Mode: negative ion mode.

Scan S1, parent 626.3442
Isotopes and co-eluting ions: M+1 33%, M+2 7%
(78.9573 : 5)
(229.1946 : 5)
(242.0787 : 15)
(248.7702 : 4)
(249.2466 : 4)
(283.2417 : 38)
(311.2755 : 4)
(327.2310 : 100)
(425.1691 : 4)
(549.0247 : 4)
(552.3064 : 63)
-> Tentatively the lipid LPC 22:6 (C30H50NO7P, [M+CH3COO]-). Estimated probability 0.52. Observed at 60 s. Collision energy 30.

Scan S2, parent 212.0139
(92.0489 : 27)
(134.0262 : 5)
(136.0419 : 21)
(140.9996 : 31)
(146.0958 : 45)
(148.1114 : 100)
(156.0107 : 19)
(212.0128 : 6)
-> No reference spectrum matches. No confident formula. Observed at 53 s. Collision energy 30.

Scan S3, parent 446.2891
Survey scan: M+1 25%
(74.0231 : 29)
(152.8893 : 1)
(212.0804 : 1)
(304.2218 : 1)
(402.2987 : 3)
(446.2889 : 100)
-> Tentative composition C26H40NO5-. Observed at 27 s. Collision energy 30.

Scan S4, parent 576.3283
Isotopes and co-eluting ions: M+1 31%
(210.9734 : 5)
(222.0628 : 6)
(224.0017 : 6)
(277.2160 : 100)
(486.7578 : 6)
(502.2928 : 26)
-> C28H51NO9P-; most likely C26H48NO7P as [M+CH3COO]-. No structure assigned. Likely class: Glycerophospholipids. This scan alone may not settle the call. Estimated probability 0.79. Observed at 54 s. Collision energy 30.

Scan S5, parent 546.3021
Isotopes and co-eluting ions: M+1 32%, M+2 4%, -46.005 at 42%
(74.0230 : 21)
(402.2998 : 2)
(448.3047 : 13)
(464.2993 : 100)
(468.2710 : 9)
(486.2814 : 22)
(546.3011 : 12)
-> Tentative composition C28H43F3NO6-. This ion alone may not settle the call. Estimated probability 0.90. Observed at 27 s. Collision energy 30.

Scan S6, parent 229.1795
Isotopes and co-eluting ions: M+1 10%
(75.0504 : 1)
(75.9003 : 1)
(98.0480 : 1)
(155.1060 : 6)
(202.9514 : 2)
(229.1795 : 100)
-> Tentative composition C13H25O3-. Estimated probability 0.64. Observed at 43 s. Collision energy 30.

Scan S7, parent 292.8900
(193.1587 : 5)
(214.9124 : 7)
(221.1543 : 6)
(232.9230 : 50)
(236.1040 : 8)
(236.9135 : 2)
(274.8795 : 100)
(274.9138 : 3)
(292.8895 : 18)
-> Likely inorganic or metal-containing ion. Estimated probability 0.80. The spectrum may be mixed. Observed at 4 s. Collision energy 30.

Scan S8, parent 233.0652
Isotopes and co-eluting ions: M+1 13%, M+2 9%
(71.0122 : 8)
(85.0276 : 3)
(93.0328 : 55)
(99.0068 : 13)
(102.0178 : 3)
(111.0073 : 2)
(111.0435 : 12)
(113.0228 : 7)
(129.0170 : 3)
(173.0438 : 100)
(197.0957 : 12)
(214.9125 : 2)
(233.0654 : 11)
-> Tentative composition C9H13O7-. Estimated probability 0.90. Observed at 26 s. Collision energy 30.

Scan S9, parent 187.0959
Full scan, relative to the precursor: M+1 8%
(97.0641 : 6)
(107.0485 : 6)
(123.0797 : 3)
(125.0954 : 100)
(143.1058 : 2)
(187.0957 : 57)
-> The ion is C9H15O4-. This scan alone may not settle the call. Some main peaks are unassigned, so the spectrum may be mixed. Observed at 23 s. Collision energy 30.

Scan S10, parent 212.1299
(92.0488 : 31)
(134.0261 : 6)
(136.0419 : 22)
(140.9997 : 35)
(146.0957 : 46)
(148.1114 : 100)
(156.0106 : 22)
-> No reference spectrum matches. No confident formula. The spectrum may be mixed. Observed at 13 s. Collision energy 30.

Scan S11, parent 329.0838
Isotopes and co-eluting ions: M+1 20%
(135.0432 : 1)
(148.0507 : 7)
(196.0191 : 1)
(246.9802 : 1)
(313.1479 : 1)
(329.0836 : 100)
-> [M-H]- of C18H18O4S; best candidate, uncertain: 4,4'-Sulfonylbis[2-(prop-2-en-1-yl)phenol], C=CCc1cc(S(=O)(=O)c2ccc(O)c(CC=C)c2)ccc1O. Observed at 33 s. Collision energy 30.

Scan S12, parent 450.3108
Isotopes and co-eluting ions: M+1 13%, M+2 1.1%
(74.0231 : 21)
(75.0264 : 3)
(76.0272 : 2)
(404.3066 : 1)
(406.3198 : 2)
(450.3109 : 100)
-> Tentative composition C26H42NO5-. What was isolated is the M+2 isotope of that ion. Observed at 28 s. Collision energy 30.

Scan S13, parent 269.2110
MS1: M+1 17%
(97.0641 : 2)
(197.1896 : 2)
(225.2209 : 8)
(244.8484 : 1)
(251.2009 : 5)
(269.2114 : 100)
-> C16H29O3-; most likely C16H30O3 as [M-H]-. No structure assigned. Likely class: Fatty Acyls. Estimated probability 0.99. Observed at 46 s. Collision energy 30.
Chance of each structure for C16H30O3 [M-H]-: 29% 7-Keto palmitic acid, CCCCCCCCCC(=O)CCCCCC(=O)O; 7% 16-oxohexadecanoic acid, O=CCCCCCCCCCCCCCCC(=O)O; 5% 9-Oxohexadecanoic acid, CCCCCCCC(=O)CCCCCCCC(=O)O; 4% 4-keto palmitic acid, CCCCCCCCCCCCC(=O)CCC(=O)O; 55% other

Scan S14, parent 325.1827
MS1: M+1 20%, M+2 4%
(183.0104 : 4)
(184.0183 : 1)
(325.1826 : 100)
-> [M-H]- of C18H30O3S; a weak lead is 4-dodecan-4-ylbenzenesulfonic acid, CCCCCCCCC(CCC)c1ccc(S(=O)(=O)O)cc1 or something close to it. Likely class: Benzene and substituted derivatives. Estimated probability 0.51. Observed at 45 s. Collision energy 30.
Chance of each structure for C18H30O3S [M-H]-: 18% 4-dodecan-2-ylbenzenesulfonic acid, CCCCCCCCCCC(C)c1ccc(S(=O)(=O)O)cc1; 12% 4-dodecan-3-ylbenzenesulfonic acid, CCCCCCCCCC(CC)c1ccc(S(=O)(=O)O)cc1; 5% 4-dodecan-4-ylbenzenesulfonic acid, CCCCCCCCC(CCC)c1ccc(S(=O)(=O)O)cc1; 3% 4-dodecan-5-ylbenzenesulfonic acid, CCCCCCCC(CCCC)c1ccc(S(=O)(=O)O)cc1; 62% other

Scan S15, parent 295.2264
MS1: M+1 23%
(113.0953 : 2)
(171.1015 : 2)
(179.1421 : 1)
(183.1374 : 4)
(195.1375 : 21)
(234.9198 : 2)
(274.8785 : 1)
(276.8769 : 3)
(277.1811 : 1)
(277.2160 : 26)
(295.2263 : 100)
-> Tentatively the lipid FA 18:2;O (C18H32O3, [M-H]-). Estimated probability 0.57. Observed at 44 s. Collision energy 30.

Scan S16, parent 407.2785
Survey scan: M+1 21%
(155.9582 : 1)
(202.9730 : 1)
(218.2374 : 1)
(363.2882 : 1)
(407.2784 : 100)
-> C24H39O5-; most likely C24H40O5 as [M-H]-. No structure assigned. Observed at 30 s. Collision energy 30.

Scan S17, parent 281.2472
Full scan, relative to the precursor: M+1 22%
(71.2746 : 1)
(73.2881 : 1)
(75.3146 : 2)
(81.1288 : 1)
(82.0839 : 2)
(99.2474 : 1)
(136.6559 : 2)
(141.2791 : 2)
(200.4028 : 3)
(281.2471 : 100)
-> Tentative composition C18H33O2-. This scan alone may not settle the call. Observed at 9 s. Collision energy 30.

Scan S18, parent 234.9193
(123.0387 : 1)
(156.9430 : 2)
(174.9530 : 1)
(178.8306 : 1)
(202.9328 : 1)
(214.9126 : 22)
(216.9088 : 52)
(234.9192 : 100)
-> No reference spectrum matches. No confident formula. Mass differences fit H2O to 216.9088, HF to 214.9126. Observed at 10 s. Collision energy 30.

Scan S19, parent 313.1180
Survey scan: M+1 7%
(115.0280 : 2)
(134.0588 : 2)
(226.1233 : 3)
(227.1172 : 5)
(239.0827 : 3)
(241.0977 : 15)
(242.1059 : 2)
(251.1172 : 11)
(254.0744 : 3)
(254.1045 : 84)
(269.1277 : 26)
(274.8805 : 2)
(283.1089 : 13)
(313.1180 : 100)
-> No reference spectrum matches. Tentative formulas, best first: C17H17N2O4- (score 0.84, explains 70%). If right, neutral C17H18N2O4, [M-H]-. Mass differences fit CO2 to 269.1277. Observed at 31 s. Collision energy 30.

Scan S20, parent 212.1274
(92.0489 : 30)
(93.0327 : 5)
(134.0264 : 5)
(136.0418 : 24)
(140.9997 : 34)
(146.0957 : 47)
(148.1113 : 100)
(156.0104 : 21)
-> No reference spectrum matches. No confident formula. Mass differences fit CH2O2 + H2O to 148.1113. The spectrum may be mixed. Observed at 15 s. Collision energy 30.

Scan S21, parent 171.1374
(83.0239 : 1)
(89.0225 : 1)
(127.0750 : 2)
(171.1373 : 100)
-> C10H19O2-; most likely C10H20O2 as [M-H]-. No structure assigned. Estimated probability 0.76. Observed at 39 s. Collision energy 30.
Chance of each structure for C10H20O2 [M-H]-: 14% 2-ethyl-4,4-dimethylhexanoic acid, CCC(CC(C)(C)CC)C(=O)O; 5% 4-methyl-2-(propan-2-yl)hexanoic acid, CCC(C)CC(C(=O)O)C(C)C; 3% 3,4-dimethyl-2-propan-2-ylpentanoic acid, CC(C)C(C)C(C(=O)O)C(C)C; 78% other

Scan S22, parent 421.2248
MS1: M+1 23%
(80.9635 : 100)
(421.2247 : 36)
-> The ion is C20H37O7S-. This scan alone may not settle the call. Some main peaks are unassigned, so the spectrum may be mixed. Observed at 45 s. Collision energy 30.

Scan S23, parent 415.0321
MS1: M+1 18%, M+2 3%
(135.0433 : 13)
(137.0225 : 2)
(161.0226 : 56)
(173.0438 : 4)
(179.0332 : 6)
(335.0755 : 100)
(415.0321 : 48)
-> Tentative composition C16H15O11S-. Estimated probability 0.58. Observed at 22 s. Collision energy 30.
Chance of each structure for C16H16O11S [M-H]-: 27% O=C(C=Cc1ccc(O)c(O)c1)OC1CC(C(=O)O)=CC(O)C1OS(=O)(=O)O; 73% other

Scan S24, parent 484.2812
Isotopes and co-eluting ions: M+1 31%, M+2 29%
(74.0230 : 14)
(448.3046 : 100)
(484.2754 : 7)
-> Likely Glycoursodeoxycholic acid, CC(CCC(=O)NCC(=O)O)C1CCC2C3C(O)CC4CC(O)CCC4(C)C3CCC12C or a close isomer (C26H43NO5, [M+Cl]-). Estimated probability 0.77. Observed at 23 s. Collision energy 30.
Chance of each structure for C26H43NO5 [M+Cl]-: 26% Glycoursodeoxycholic acid, CC(CCC(=O)NCC(=O)O)C1CCC2C3C(O)CC4CC(O)CCC4(C)C3CCC12C; 9% Glycohyodeoxycholic acid, CC(CCC(=O)NCC(=O)O)C1CCC2C3CC(O)C4CC(O)CCC4(C)C3CCC12C; 9% glycodeoxycholic acid, CC(CCC(=O)NCC(=O)O)C1CCC2C3CCC4CC(O)CCC4(C)C3CC(O)C12C; 56% other

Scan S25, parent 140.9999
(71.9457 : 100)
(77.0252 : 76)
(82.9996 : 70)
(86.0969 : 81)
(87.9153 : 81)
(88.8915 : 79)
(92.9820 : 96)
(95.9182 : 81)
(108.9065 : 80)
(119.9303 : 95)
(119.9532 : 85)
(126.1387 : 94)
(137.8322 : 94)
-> Likely inorganic or metal-containing ion. Estimated probability 0.65. The spectrum may be mixed. Observed at 36 s. Collision energy 30.

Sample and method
MS platform: Thermo Q Exactive Plus Orbitrap
Study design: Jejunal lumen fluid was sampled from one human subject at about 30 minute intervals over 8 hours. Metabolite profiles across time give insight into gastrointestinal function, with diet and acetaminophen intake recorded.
Method: CSH, negative mode
Run type: pooled QC
This injection: material: Jejunum
Study: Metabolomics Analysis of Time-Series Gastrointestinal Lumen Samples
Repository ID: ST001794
